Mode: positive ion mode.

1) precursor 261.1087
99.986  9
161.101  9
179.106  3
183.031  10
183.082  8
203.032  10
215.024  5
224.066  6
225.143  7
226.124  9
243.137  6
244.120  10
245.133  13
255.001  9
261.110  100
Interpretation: Ion formula probably C13H18NaO4+. Another ion of the same compound would help confirm this. Retention 2.8 min.

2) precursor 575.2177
167.028  4
167.075  7
181.083  5 [C8H14NaO3+]
189.058  5
233.079  7
249.116  4
261.107  24 [C13H18NaO4+]
262.116  8
265.143  4
269.128  7
289.176  6 [C16H26NaO3+]
297.164  5
305.138  4
307.142  7 [C13H23O8+]
336.986  5
337.031  4
337.107  62
338.109  15
365.029  8
365.134  100 [C20H22NaO5+]
366.140  16
367.168  5
417.033  4
429.192  5
431.189  4 [C27H27O5+]
443.050  5
505.285  5
530.092  5
Interpretation: Ion formula probably C31H36NaO9+. This scan alone may not settle the call. Estimated probability 0.56. Retention 2.8 min.

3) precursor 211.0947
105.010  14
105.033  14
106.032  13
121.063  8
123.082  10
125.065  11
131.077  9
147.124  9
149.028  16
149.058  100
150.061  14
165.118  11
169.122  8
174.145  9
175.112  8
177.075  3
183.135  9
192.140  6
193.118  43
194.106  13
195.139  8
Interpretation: [M+H]+ of C11H14O4; best candidate, uncertain: 2-(2-Hydroxyethoxy)ethyl benzoate, O=C(OCCOCCO)c1ccccc1. Retention 2.8 min.

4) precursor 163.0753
92.022  3
105.035  18 [C7H5O+ (loss of C3H6O)]
163.076  100 [C10H11O2+ (precursor)]
Interpretation: Ion formula C10H11O2+; adduct and structure open. This scan alone may not settle the call. Estimated probability 0.97. Retention 2.8 min.

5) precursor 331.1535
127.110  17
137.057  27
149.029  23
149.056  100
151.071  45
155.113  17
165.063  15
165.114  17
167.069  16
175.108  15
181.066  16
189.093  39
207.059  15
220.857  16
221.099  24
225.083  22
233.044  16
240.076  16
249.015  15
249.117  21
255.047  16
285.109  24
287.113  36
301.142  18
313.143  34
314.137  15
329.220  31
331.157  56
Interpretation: Ion formula probably C19H23O5+. This scan alone may not settle the call. Much of the strong signal is not assigned to this ion. Retention 2.8 min.

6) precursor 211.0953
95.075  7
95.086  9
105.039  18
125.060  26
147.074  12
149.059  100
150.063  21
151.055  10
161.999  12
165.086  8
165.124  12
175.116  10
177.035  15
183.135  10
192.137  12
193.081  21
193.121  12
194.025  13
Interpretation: Ion formula probably C11H15O4+. Retention 2.8 min.

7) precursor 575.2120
149.014  3
162.067  3
182.049  3
213.150  3 [C12H21O3+]
222.125  3
233.076  10 [C11H14NaO4+]
234.055  3
235.086  3
239.062  4
253.094  3 [C9H17O8+]
255.022  3
261.107  12 [C13H18NaO4+]
262.108  4
263.028  3
285.038  3
286.030  3
323.141  3 [C24H19O+]
337.098  40
337.167  3 [C18H25O6+]
338.105  6
365.060  4
365.127  42 [C18H21O8+]
366.141  10
367.142  3
430.138  3
443.172  6
495.982  3
575.205  100 [C27H36NaO12+ (precursor)]
Interpretation: Ion formula probably C27H36NaO12+. This scan alone may not settle the call. Estimated probability 0.77. Retention 2.9 min.

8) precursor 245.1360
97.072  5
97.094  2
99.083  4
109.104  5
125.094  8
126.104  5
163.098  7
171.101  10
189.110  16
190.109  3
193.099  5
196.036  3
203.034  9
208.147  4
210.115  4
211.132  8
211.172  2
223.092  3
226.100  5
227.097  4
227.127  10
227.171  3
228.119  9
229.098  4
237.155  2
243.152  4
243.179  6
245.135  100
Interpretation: Precursor loses H2O to 227.127. Candidate ion formulas, none certain: C12H21O5+ (score 0.83, explains 41%). The first would be C12H20O5 as [M+H]+. If C12H21O5+: assigned ions: 227.127 C12H19O4+, 189.110 C9H17O4+, 171.101 C9H15O3+, 163.098 C7H15O4+, 125.094 C8H13O+. Retention 2.9 min.

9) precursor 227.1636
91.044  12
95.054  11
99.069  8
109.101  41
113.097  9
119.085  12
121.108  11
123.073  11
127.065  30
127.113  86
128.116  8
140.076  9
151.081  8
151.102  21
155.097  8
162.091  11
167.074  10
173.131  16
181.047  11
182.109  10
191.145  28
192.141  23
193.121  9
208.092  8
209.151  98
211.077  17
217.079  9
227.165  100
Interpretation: Ion formula probably C13H23O3+. Retention 2.9 min.

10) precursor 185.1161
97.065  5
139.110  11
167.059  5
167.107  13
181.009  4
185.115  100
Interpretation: Likely formula C10H16O3 ([M+H]+, ion C10H17O3+). Retention 2.9 min.

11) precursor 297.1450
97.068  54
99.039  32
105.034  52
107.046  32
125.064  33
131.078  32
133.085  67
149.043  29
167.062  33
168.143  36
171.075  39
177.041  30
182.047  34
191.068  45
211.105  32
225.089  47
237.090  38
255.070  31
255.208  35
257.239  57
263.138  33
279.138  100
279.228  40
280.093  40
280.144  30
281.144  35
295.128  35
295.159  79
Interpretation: Ion formula probably C19H21O3+. This scan alone may not settle the call. Much of the strong signal is not assigned to this ion. Retention 2.9 min.

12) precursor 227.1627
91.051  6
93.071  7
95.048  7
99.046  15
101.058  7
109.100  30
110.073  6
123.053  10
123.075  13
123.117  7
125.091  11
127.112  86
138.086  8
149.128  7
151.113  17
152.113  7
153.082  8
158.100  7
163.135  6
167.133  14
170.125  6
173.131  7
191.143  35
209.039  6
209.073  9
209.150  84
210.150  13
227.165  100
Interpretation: Ion formula probably C13H23O3+. Retention 2.9 min.

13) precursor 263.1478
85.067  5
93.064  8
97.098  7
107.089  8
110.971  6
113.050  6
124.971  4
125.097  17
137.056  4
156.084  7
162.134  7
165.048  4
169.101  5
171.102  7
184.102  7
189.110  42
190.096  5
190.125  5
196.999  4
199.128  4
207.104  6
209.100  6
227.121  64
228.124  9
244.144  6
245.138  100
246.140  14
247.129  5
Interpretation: Ion formula probably C12H23O6+. This scan alone may not settle the call. Retention 3.0 min.

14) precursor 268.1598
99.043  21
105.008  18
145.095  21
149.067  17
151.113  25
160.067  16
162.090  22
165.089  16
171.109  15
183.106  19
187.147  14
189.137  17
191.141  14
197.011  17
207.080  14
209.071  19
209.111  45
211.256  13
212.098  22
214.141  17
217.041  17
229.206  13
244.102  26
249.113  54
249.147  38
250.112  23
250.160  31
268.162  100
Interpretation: Precursor loses C4H8 to 212.098. By mass alone: 145.095 C6H13N2O2+. Retention 3.0 min.

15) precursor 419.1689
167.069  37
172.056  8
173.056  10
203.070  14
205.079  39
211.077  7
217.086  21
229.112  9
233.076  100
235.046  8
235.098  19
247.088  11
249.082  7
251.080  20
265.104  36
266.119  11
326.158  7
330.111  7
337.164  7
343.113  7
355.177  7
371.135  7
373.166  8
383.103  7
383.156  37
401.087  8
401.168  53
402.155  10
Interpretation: Ion formula probably C22H27O8+. Much of the strong signal is not assigned to this ion. Retention 3.1 min.

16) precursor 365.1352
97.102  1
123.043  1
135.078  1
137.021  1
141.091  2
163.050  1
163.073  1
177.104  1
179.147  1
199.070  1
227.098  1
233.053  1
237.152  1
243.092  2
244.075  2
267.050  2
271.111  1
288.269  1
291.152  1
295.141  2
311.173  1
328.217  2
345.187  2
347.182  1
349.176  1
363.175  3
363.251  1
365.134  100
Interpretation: Ion formula C20H22NaO5+; adduct and structure open. Another ion of the same compound would help confirm this. Retention 3.1 min.

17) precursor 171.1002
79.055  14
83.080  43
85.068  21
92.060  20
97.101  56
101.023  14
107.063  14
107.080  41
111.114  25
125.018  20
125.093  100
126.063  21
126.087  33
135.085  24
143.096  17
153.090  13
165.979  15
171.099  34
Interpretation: Likely formula C9H14O3 ([M+H]+, ion C9H15O3+). Retention 3.1 min.

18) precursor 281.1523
95.051  4
97.049  4
102.061  4
107.048  68 [C7H7O+]
108.050  4
121.060  9
125.052  4
133.066  35 [C9H9O+]
145.066  4 [C10H9O+]
147.081  22 [C10H11O+]
149.141  4
158.986  4
159.080  6 [C11H11O+]
161.097  13 [C11H13O+]
173.093  8
175.104  6
176.996  4
183.093  4
187.111  41 [C13H15O+ (loss of C6H6O)]
188.115  14
188.999  4
215.019  4
223.103  4
239.102  4
244.173  6
268.059  6
269.980  4
281.151  100 [C19H21O2+ (precursor)]
Interpretation: Ion formula probably C19H21O2+. Estimated probability 0.84. Retention 3.1 min.

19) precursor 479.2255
107.049  100 [C7H7O+]
108.050  7
121.064  3
133.064  13 [C9H9O+]
147.077  4
161.094  5 [C11H13O+]
173.057  4
174.057  4
175.072  3
187.112  39 [C13H15O+]
188.118  5
269.106  4
281.152  58 [C19H21O2+]
282.115  3
282.150  11
299.162  26 [C19H23O3+]
300.160  4
305.155  7
306.139  3
317.174  28 [C19H25O4+]
318.168  4
323.162  11
347.160  4
372.169  3
389.185  3
407.151  3
407.185  3
463.221  3
Interpretation: Tentatively OCC1OC(OC(CCc2ccc(O)cc2)CC(O)CCc2ccc(O)cc2)C(O)C(O)C1O or a related isomer (C25H34O9, [M+H]+). Likely class: Diarylheptanoids. Estimated probability 0.51. Retention 3.1 min.
Candidates for C25H34O9 [M+H]+, with the chance of each: OCC1OC(OC(CCc2ccc(O)cc2)CC(O)CCc2ccc(O)cc2)C(O)C(O)C1O 0.32 | OCC1OC(OC(CCc2ccc(O)cc2)C(O)CCCc2ccc(O)cc2)C(O)C(O)C1O 0.04 | something else 0.64

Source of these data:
Source given for the study: environmental samples
Instrument: maXis
Treatment: cadaver decomposition
Material: soil swab near human cadaver
Method: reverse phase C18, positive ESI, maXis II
Setting: semi-arid steppe facility
Dataset: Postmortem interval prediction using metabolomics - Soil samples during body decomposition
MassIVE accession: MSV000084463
